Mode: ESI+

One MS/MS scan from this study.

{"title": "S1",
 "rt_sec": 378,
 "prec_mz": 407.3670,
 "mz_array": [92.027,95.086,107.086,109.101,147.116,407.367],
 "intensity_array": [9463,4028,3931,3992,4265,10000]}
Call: The ion is C30H47+. This scan alone may not settle the call. Estimated probability 0.95.
Annotated peaks: 407.367: C30H47+ precursor; 147.116: C11H15+; 109.101: C8H13+; 107.086: C8H11+; 95.086: C7H11+
